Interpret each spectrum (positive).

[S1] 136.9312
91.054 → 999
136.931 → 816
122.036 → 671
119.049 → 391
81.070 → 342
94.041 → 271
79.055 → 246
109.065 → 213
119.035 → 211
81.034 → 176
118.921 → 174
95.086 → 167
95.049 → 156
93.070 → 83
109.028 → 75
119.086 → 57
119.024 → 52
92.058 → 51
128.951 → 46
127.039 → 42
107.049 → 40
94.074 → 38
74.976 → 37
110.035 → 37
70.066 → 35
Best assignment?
Mass differences fit H2O to 118.921. RT 435 s.

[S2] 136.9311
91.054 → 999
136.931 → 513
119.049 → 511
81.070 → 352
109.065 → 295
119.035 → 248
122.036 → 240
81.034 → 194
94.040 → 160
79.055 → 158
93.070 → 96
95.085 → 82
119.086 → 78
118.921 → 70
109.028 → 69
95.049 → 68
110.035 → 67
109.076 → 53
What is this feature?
Unknown. RT 426 s.

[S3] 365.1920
158.081 → 999 = C7H12NO3+
112.076 → 560 = C6H10NO+
70.065 → 281 = C4H8N+
140.071 → 113 = C7H10NO2+
116.070 → 107 = C5H10NO2+
203.035 → 46
What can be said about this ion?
Best ion formula, uncertain: C15H29N2O8+. RT 421 s.

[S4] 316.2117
316.212 → 999 = precursor
216.123 → 849 = C10H18NO4+ (C6H12O lost)
86.097 → 376 = C5H12N+
159.065 → 323 = C7H11O4+ (C9H19NO lost)
70.065 → 279 = C4H8N+
116.071 → 214 = C5H10NO2+
84.081 → 213 = C5H10N+
102.091 → 200 = C5H12NO+
176.092 → 178 = C7H14NO4+ (C9H16O lost)
99.044 → 130 = C5H7O2+
115.039 → 119 = C5H7O3+
173.128 → 112
85.065 → 97 = C5H9O+
199.181 → 89
123.117 → 65 = C9H15+ (C7H15NO5 lost)
72.081 → 58 = C4H10N+
157.097 → 56
81.070 → 51 = C6H9+
129.102 → 43
185.092 → 39
229.155 → 37
144.065 → 33
154.087 → 28
128.107 → 27
What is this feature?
[M+H]+ of C16H29NO5; best candidate, uncertain: COC(=O)CCC(=O)OCCN1C(C)(C)CC(O)CC1(C)C. RT 452 s.
Ranked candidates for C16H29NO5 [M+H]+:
- COC(=O)CCC(=O)OCCN1C(C)(C)CC(O)CC1(C)C (55%)
- C=C(CC(=O)OC)OOCCN1C(C)(C)CC(O)CC1(C)C (4%)
- none of these (41%)

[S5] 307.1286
84.081 → 999 = C5H10N+
215.139 → 277
243.170 → 277
84.044 → 200 = C4H6NO+
110.060 → 103 = C6H8NO+ (C9H11NO4 lost)
70.065 → 88 = C4H8N+
276.114 → 81
86.097 → 73 = C5H12N+
307.128 → 68 = precursor
130.086 → 66 = C6H12NO2+ (C9H7NO3 lost)
169.134 → 66
130.050 → 54 = C5H8NO3+ (C10H11NO2 lost)
268.891 → 47
72.081 → 33
86.060 → 33
141.139 → 32
What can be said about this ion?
Best ion formula, uncertain: C15H19N2O5+. RT 442 s.

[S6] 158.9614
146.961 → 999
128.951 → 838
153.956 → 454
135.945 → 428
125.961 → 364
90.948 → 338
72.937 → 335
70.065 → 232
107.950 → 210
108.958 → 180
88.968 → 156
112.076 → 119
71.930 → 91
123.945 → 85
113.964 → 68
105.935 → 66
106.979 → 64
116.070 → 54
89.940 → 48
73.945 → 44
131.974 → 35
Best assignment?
Reads as inorganic or metal-containing ion. RT 428 s.

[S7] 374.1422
212.089 → 999 = C8H15NNaO4+ (C6H10O5 lost)
374.143 → 891 = precursor
166.084 → 583 = C7H13NNaO2+
Best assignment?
Best ion formula, uncertain: C14H25NNaO9+. A better scan would help confirm this. RT 423 s.

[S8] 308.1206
308.121 → 999 = precursor
263.100 → 338 = C11H16N2NaO4+ (CH3NO lost)
180.063 → 327 = C7H11NNaO3+ (C5H8N2O2 lost)
291.095 → 269 = C12H16N2NaO5+ (NH3 lost)
84.081 → 226 = C5H10N+
162.052 → 141 = C7H9NNaO2+ (C5H10N2O3 lost)
84.044 → 127 = C4H6NO+
244.173 → 95
123.053 → 84 = C4H8N2NaO+ (C8H11NO4 lost)
85.084 → 77
216.143 → 70
169.058 → 65 = C5H10N2NaO3+ (C7H9NO2 lost)
247.105 → 64 = C11H16N2NaO3+ (CH3NO2 lost)
215.139 → 49 = C10H19N2O3+ (C2NNaO2 lost)
243.170 → 46
86.096 → 45 = C5H12N+
151.048 → 44 = C5H8N2NaO2+ (C7H11NO3 lost)
244.118 → 43 = C11H18NO5+ (CHN2Na lost)
130.050 → 41 = C5H8NO3+ (C7H11N2NaO2 lost)
70.065 → 40 = C4H8N+
290.122 → 38
152.032 → 37 = C5H7NNaO3+ (C7H12N2O2 lost)
272.112 → 36
112.075 → 32 = C6H10NO+ (C6H9N2NaO4 lost)
76.022 → 28
246.121 → 18 = C11H17N3NaO2+ (CH2O3 lost)
81.070 → 16 = C6H9+
268.890 → 14
262.128 → 14
226.108 → 14 = C11H16NO4+ (CH3N2NaO lost)
170.136 → 11
86.060 → 11
95.085 → 11
122.071 → 10
What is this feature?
Best ion formula, uncertain: C12H19N3NaO5+. RT 425 s.

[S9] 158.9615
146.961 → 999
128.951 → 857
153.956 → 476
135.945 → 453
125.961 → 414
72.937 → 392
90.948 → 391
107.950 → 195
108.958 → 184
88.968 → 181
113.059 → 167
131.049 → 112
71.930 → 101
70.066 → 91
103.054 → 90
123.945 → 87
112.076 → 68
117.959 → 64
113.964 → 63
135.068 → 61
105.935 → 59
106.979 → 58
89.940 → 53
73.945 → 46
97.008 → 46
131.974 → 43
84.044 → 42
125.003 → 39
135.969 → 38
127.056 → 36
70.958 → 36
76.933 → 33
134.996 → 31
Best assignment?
Reads as inorganic or metal-containing ion. RT 437 s.

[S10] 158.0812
70.065 → 999 = C4H8N+ pyrrolinium (proline/pyrrolidine immonium)
112.076 → 609 = C6H10NO+ (CH2O2 lost)
116.071 → 280 = C5H10NO2+ (C2H2O lost)
158.081 → 74 = precursor
125.002 → 39
130.065 → 35
140.070 → 32
Annotation?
[M+H]+ of C7H11NO3, probably N-acetylproline, CC(=O)N1CCCC1C(=O)O. RT 453 s.
Ranked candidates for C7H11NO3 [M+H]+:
- N-acetylproline, CC(=O)N1CCCC1C(=O)O (78%)
- 2-acetamidopent-4-enoic acid, C=CCC(NC(C)=O)C(=O)O (3%)
- none of these (19%)

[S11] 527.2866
527.287 → 999 = precursor
220.097 → 337 = C12H14NO3+
163.039 → 161 = C9H7O3+
84.081 → 133 = C5H10N+
291.170 → 114 = C16H23N2O3+
219.089 → 106 = C12H13NO3+•
456.213 → 84 = C24H30N3O6+ (C4H9N lost)
290.162 → 65 = C16H22N2O3+•
112.112 → 64 = C7H14N+
99.068 → 63
70.065 → 62 = C4H8N+
221.105 → 54 = C12H15NO3+•
356.150 → 49 = C20H22NO5+ (C8H17N3O lost)
155.118 → 45 = C8H15N2O+
101.071 → 44 = C4H9N2O+
292.178 → 44 = C16H24N2O3+•
135.044 → 41 = C8H7O2+
192.102 → 38 = C11H14NO2+
218.082 → 33 = C12H12NO3+
257.081 → 26 = C15H13O4+
72.081 → 25 = C4H10N+
382.127 → 24
141.102 → 22 = C7H13N2O+
222.112 → 22 = C12H16NO3+
129.139 → 21 = C7H17N2+
110.097 → 20 = C7H12N+
100.076 → 19 = C5H10NO+
509.279 → 18
113.071 → 16 = C5H9N2O+
112.076 → 14 = C6H10NO+
84.044 → 14 = C4H6NO+
188.071 → 14 = C11H10NO2+
439.187 → 13
123.044 → 13
98.096 → 12
162.031 → 11
Identity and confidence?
Likely formula C28H38N4O6 ([M+H]+, ion C28H39N4O6+). RT 450 s.
Ranked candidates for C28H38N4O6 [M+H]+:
- O=C(C=Cc1ccc(O)c(O)c1)NCCCNCCCCNCCCNC(=O)C=Cc1ccc(O)c(O)c1 (39%)
- NCCCNCCCCN(CCCNC(=O)C=Cc1ccc(O)c(O)c1)C(=O)C=Cc1ccc(O)c(O)c1 (24%)
- NCCCN(CCCCN(CCCN)C(=O)C=Cc1ccc(O)c(O)c1)C(=O)C=Cc1ccc(O)c(O)c1 (7%)
- none of these (30%)

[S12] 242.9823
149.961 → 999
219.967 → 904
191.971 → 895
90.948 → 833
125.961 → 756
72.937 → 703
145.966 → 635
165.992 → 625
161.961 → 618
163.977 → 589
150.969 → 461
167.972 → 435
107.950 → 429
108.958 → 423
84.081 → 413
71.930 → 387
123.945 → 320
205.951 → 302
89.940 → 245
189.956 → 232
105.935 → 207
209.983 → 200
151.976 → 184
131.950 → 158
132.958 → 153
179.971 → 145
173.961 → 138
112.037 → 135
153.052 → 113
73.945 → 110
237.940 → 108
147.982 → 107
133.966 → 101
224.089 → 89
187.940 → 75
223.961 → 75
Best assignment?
Reads as inorganic or metal-containing ion. RT 423 s.

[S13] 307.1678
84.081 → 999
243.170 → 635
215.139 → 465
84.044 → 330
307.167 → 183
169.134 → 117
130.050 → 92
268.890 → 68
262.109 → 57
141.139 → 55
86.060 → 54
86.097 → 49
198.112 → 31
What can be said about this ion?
By mass alone: 169.134 C9H17N2O+, 141.139 C8H17N2+, 130.050 C5H8NO3+, 86.060 C4H8NO+, 84.081 C5H10N+, 84.044 C4H6NO+. Often a marker: 84.081 (lysine or pipecolate immonium), 84.044 (glutamate or glutamine fragment); isomers are possible. Formula candidates: C13H27N2O4S+, score 0.27. RT 429 s.

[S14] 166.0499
166.050 → 999 = precursor
120.081 → 246
110.060 → 129 = C6H8NO+ (C2O2 lost)
95.049 → 103 = C6H7O+ (C2HNO2 lost)
151.026 → 54 = C7H5NO3+•
138.055 → 47 = C7H8NO2+ (CO lost)
122.060 → 43 = C7H8NO+ (CO2 lost)
123.044 → 36 = C7H7O2+ (HNCO lost)
142.967 → 28
103.054 → 16
138.091 → 14
107.049 → 14 = C7H7O+ (CHNO2 lost)
107.037 → 12
148.047 → 9
What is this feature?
Likely formula C8H7NO3 ([M+H]+, ion C8H8NO3+). RT 424 s.
Ranked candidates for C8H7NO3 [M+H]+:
- Coixol, COc1ccc2nc(O)oc2c1 (45%)
- 5-methoxy-3H-1,3-benzoxazol-2-one, COc1ccc2oc(=O)[nH]c2c1 (11%)
- none of these (44%)

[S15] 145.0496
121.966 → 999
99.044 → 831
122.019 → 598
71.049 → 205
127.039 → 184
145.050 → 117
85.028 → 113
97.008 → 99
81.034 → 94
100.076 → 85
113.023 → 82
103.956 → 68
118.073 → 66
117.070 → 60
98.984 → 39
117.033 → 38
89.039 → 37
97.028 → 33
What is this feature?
Composition C6H9O4+; not identified further. RT 439 s.

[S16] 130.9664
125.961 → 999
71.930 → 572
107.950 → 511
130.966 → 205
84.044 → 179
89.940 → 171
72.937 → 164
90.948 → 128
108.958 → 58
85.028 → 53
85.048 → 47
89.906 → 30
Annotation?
Reads as inorganic or metal-containing ion. RT 424 s.

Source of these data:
Organism or sample type: Solanum lycopersicum
Mass spectrometer: Q Exactive
Extract: methanol-water (1:1)
Material: Leaves
Method: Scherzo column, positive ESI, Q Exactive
Title: Tomato Endophyte Positive Mode
Tags: Tomato, Endophyte
MassIVE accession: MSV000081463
